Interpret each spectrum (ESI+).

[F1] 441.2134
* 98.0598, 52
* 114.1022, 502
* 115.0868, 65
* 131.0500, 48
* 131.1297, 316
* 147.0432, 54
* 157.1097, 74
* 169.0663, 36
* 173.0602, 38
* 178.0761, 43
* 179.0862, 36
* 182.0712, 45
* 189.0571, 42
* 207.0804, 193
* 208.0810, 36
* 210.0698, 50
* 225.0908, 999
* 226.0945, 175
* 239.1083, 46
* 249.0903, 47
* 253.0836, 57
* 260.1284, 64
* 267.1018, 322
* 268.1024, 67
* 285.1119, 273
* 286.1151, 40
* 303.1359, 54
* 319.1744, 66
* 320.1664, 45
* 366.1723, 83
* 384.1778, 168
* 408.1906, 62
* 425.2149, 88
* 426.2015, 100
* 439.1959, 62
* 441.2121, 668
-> Fragments with one fitting formula: 131.1297 C5H15N4+, 115.0868 C5H11N2O+, 114.1022 C5H12N3+. Ranked ion formulas (unconfirmed): C23H29N4O5+ (93% of fragment height). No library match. Observed at 3.1 min.

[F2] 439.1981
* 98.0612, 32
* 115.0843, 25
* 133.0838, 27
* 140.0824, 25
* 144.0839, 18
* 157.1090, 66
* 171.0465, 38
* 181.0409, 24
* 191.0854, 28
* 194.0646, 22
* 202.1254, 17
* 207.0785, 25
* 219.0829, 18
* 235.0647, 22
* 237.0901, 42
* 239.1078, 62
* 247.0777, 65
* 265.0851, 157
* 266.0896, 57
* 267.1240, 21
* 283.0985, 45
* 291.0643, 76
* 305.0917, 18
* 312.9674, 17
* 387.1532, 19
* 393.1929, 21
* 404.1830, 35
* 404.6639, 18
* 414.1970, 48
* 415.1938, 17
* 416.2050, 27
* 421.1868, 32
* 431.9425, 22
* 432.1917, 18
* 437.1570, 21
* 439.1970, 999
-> Tentative composition C23H27N4O5+. (p = 0.82). Observed at 3.3 min.
Structure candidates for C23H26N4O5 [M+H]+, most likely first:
  NC(N)=NCCCCNC(=O)C1c2cc(C=CC(=O)O)ccc2OC1c1ccc(O)cc1 0.09
  NC(N)=NCCCCNC(=O)C=Cc1ccc2c(c1)C(C(=O)O)C(c1ccc(O)cc1)O2 0.06
  N=C(N)NCCCC(NC(=O)C(C=Cc1ccc(O)cc1)=Cc1ccc(O)cc1)C(=O)O (in silico) 0.03
  NC(N)=NCCCCNC(=CC=O)c1ccc2c(c1)C(C(=O)O)C(c1ccc(O)cc1)O2 0.03
  not listed 0.79
Peaks:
  439.1970 precursor
  421.1868 C23H25N4O4+ (loss of H2O)
  404.1830 C23H24N4O3+•
  393.1929 C22H25N4O3+ (loss of CH2O2)
  305.0917 C18H13N2O3+
  291.0643 C18H11O4+
  283.0985 C20H13NO+•
  267.1240 C15H15N4O+
  265.0851 C17H13O3+
  237.0901 C16H13O2+
  207.0785 C13H9N3+•
  191.0854 C15H11+
  157.1090 C6H13N4O+
  140.0824 C6H10N3O+

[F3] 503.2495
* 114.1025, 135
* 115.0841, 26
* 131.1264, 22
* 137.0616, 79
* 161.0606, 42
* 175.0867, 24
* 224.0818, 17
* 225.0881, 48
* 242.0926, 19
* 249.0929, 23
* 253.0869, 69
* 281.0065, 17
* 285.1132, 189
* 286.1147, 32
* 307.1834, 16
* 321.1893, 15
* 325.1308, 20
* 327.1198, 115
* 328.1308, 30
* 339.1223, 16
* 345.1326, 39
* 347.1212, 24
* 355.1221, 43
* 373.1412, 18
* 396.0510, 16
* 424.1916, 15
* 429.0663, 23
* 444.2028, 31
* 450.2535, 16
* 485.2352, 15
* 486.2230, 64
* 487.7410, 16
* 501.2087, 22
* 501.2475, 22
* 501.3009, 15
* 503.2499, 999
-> Tentative composition C25H35N4O7+. This scan alone may not settle the call. (p = 0.72). Observed at 3.1 min.
Peaks:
  503.2499 precursor
  486.2230 C25H32N3O7+ (loss of NH3)
  444.2028 C24H30NO7+ (loss of CH5N3)
  355.1221 C14H19N4O7+
  347.1212 C17H19N2O6+
  345.1326 C19H21O6+
  339.1223 C20H19O5+
  328.1308 C22H18NO2+
  327.1198 C14H19N2O7+
  321.1893 C15H29O7+
  285.1132 C17H17O4+
  253.0869 C16H13O3+
  242.0926 C13H12N3O2+
  225.0881 C13H11N3O+•
  224.0818 C13H10N3O+
  175.0867 C10H11N2O+
  114.1025 C5H12N3+

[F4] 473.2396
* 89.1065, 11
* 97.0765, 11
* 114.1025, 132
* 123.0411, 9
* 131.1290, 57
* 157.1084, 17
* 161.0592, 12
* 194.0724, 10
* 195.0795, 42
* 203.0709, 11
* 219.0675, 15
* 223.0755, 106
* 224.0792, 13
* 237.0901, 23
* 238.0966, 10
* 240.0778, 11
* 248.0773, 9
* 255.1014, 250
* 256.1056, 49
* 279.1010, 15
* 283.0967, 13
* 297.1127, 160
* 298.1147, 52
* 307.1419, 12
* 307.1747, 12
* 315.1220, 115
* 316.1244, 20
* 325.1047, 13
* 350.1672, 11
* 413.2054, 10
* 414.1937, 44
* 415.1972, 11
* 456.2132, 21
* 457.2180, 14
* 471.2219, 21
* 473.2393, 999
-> Ranked ion formulas (unconfirmed): C24H33N4O6+ (92% of fragment height). The first would be C24H32N4O6 as [M+H]+. Assuming C24H33N4O6+: main product ions: 456.2132 C24H30N3O6+, 413.2054 C23H29N2O5+, 315.1220 C18H19O5+, 307.1747 C15H23N4O3+, 307.1419 C19H19N2O2+, 297.1127 C18H17O4+, 283.0967 C17H15O4+, 279.1010 C18H15O3+, 255.1014 C16H15O3+, 238.0966 C14H12N3O+, 237.0901 C16H13O2+, 223.0755 C15H11O2+, 203.0709 C12H11O3+, 195.0795 C14H11O+, 161.0592 C10H9O2+, 157.1084 C6H13N4O+, 131.1290 C5H15N4+, 114.1025 C5H12N3+, 97.0765 C5H9N2+, 89.1065 C4H13N2+. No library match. Observed at 3.1 min.

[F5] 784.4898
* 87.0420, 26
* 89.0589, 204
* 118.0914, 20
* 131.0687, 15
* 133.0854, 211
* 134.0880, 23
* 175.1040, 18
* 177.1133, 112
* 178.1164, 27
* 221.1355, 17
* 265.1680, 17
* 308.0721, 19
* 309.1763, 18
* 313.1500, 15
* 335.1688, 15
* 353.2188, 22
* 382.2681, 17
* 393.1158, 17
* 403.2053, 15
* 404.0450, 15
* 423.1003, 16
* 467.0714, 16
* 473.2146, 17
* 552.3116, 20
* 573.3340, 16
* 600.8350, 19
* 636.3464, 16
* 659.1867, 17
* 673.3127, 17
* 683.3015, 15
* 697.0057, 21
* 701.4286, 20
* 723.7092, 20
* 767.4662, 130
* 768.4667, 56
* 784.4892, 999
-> Likely HO-PEG17-OH, OCCOCCOCCOCCOCCOCCOCCOCCOCCOCCOCCOCCOCCOCCOCCOCCOCCO (C34H70O18, [M+NH4]+). This scan alone may not settle the call. (p = 0.81). Observed at 3.3 min.
Structure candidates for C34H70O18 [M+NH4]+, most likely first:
  HO-PEG17-OH, OCCOCCOCCOCCOCCOCCOCCOCCOCCOCCOCCOCCOCCOCCOCCOCCOCCO 0.81
  not listed 0.19
Peaks:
  784.4892 precursor
  767.4662 C34H71O18+ (loss of NH3)
  701.4286 C33H65O15+ (loss of CH9NO3)
  403.2053 C30H27O+
  393.1158 C19H21O9+
  353.2188 C19H31NO5+•
  335.1688 C15H27O8+
  313.1500 C12H25O9+
  133.0854 C6H13O3+
  89.0589 C4H9O2+

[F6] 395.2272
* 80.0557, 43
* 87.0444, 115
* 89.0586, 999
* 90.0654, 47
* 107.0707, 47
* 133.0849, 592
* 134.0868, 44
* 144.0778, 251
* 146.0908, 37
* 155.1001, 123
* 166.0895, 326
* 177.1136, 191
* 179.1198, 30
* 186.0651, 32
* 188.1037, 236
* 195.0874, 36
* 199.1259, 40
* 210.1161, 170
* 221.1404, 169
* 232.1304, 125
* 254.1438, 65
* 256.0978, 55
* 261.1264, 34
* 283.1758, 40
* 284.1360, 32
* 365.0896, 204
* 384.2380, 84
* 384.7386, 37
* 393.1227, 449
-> Fragments with one fitting formula: 89.0586 C4H9O2+, 87.0444 C4H7O2+. Formula: undetermined. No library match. Observed at 3.2 min.

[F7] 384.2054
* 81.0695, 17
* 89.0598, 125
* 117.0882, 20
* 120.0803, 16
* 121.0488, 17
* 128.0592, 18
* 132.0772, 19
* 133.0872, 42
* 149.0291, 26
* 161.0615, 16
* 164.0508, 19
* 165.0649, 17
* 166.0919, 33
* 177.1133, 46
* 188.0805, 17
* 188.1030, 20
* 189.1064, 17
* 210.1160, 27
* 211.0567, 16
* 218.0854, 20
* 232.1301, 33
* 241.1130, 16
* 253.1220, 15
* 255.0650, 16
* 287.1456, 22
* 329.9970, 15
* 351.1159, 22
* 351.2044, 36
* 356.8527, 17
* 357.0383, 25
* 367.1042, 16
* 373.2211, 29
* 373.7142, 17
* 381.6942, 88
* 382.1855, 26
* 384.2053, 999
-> Fragments with one fitting formula: 120.0803 C8H10N+, 89.0598 C4H9O2+, 81.0695 C6H9+. Formula: undetermined. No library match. Observed at 3.2 min.

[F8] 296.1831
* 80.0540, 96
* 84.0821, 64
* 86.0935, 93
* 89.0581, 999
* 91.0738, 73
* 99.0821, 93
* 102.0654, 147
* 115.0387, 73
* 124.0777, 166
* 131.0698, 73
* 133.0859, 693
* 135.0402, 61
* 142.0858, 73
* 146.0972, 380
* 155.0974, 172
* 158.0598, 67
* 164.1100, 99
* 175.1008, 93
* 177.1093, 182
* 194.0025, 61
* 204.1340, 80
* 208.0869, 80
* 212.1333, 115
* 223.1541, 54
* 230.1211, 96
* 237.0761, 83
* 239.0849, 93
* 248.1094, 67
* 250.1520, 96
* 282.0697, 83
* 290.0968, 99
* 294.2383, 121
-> Fragments with one fitting formula: 133.0859 C6H13O3+, 115.0387 C5H7O3+, 102.0654 C3H8N3O+. Formula: undetermined. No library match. Observed at 3.0 min.

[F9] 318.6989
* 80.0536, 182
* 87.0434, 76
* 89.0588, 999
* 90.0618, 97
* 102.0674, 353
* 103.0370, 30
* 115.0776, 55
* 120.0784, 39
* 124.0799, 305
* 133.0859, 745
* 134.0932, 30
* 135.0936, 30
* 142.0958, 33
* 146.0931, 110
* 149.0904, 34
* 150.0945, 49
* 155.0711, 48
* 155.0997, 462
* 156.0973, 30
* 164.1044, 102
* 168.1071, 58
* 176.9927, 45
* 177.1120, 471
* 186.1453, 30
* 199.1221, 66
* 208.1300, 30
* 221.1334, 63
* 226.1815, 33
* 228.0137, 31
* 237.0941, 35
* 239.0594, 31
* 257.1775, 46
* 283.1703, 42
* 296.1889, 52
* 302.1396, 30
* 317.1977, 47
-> Fragments with one fitting formula: 89.0588 C4H9O2+, 87.0434 C4H7O2+. Formula: undetermined. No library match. Observed at 3.1 min.

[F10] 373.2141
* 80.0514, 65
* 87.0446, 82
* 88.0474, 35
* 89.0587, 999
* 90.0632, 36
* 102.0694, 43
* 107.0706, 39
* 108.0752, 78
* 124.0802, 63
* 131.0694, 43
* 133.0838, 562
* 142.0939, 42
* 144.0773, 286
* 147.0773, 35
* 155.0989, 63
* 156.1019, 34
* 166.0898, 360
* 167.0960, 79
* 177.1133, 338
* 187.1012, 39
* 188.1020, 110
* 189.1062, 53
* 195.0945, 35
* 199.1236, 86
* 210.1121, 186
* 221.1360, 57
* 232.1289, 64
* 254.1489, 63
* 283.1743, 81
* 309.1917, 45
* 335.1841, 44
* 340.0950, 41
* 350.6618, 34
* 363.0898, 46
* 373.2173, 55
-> Probably not a sample metabolite as such: magnesium adduct ion, MgC11H33N4O8+. (p = 0.58). Observed at 3.2 min.

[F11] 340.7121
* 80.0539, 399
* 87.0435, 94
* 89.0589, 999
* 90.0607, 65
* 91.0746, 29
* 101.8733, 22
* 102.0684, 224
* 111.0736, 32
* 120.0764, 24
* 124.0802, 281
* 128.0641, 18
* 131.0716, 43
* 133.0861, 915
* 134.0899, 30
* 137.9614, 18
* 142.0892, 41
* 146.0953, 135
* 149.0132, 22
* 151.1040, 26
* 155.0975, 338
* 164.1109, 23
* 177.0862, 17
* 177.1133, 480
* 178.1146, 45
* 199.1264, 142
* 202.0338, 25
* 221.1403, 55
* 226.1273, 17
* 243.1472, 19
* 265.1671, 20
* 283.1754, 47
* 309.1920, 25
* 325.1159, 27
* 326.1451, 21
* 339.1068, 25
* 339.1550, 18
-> Fragments with one fitting formula: 133.0861 C6H13O3+, 89.0589 C4H9O2+, 87.0435 C4H7O2+. Formula: undetermined. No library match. Observed at 3.1 min.

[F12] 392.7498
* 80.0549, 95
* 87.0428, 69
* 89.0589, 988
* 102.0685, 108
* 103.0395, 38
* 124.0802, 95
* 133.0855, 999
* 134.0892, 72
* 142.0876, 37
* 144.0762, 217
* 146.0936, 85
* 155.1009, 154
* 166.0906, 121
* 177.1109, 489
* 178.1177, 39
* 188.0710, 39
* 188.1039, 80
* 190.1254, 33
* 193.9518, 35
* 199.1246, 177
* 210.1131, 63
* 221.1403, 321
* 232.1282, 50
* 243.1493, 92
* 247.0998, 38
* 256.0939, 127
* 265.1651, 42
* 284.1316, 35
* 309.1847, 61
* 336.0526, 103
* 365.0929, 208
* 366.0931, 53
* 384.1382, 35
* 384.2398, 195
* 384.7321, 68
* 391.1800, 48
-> Fragments with one fitting formula: 144.0762 C5H10N3O2+, 89.0589 C4H9O2+. Formula: undetermined. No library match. Observed at 3.2 min.

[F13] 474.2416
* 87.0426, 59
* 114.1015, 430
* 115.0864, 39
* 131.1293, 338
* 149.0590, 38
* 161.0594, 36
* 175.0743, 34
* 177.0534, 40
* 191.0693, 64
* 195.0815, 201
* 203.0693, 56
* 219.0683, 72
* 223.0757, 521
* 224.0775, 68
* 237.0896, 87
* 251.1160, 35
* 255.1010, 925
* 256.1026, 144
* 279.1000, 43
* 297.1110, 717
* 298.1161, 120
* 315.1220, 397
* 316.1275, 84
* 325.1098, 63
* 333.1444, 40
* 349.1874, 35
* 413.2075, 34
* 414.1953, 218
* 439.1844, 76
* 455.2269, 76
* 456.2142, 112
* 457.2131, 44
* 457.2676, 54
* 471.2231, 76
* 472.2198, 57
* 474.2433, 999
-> Ranked ion formulas (unconfirmed): C25H36N3O4S+ (83% of fragment height). The first would be C25H35N3O4S as [M+H]+. Assuming C25H36N3O4S+: fragments: 457.2131 C25H33N2O4S+, 297.1110 C18H17O4+, 279.1000 C18H15O3+, 255.1010 C16H15O3+, 219.0683 C9H15O4S+, 203.0693 C12H11O3+, 191.0693 C11H11O3+, 177.0534 C10H9O3+, 149.0590 C9H9O2+, 115.0864 C5H11N2O+, 114.1015 C5H12N3+. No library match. Observed at 3.0 min.

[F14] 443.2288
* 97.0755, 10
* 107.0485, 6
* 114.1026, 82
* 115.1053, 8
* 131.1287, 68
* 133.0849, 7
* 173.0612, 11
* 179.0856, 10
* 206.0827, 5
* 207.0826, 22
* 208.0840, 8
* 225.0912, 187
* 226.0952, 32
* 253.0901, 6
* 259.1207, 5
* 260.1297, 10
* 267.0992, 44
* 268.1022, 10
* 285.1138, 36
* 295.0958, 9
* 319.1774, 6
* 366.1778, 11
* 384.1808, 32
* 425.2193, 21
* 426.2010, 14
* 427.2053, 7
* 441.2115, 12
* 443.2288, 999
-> Likely formula C23H30N4O5 ([M+H]+, ion C23H31N4O5+). (p = 0.90). Observed at 3.1 min.
Peaks:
  443.2288 precursor
  426.2010 C23H28N3O5+ (loss of NH3)
  425.2193 C23H29N4O4+ (loss of H2O)
  384.1808 C22H26NO5+ (loss of CH5N3)
  295.0958 C18H15O4+
  285.1138 C20H15NO+•
  267.0992 C15H13N3O2+•
  225.0912 C15H13O2+
  179.0856 C14H11+
  131.1287 C5H15N4+
  114.1026 C5H12N3+
  97.0755 C5H9N2+

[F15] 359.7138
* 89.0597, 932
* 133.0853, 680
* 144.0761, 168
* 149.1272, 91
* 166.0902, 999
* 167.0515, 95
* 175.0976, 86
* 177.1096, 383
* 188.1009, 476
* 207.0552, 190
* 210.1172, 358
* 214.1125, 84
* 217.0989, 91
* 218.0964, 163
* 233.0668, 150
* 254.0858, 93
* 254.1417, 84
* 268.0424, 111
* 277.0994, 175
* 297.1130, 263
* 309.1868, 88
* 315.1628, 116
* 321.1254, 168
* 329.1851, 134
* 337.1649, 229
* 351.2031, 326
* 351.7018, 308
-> Fragments with one fitting formula: 149.1272 C6H17N2O2+, 144.0761 C5H10N3O2+, 89.0597 C4H9O2+. Formula: undetermined. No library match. Observed at 3.1 min.

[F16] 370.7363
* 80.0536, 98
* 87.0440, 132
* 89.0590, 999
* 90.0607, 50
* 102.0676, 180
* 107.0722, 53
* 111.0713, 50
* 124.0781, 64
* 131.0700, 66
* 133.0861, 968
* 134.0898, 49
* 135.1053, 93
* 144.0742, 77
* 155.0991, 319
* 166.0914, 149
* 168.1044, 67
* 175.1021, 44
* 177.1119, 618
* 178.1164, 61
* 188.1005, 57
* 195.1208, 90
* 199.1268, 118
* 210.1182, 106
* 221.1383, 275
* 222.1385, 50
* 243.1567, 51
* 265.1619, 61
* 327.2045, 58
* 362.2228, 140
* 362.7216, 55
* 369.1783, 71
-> Fragments with one fitting formula: 133.0861 C6H13O3+, 89.0590 C4H9O2+, 87.0440 C4H7O2+. Formula: undetermined. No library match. Observed at 3.2 min.

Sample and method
Organism: Homo sapiens
Instrument: maXis impact HD
Study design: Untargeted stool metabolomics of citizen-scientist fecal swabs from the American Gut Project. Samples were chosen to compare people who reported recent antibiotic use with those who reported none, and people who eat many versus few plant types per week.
Extract: 90% ethanol-water
Method: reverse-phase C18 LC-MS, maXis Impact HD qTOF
Material: stool (fecal swab)
Project: American Gut Phase 1 - Metabolomics
MassIVE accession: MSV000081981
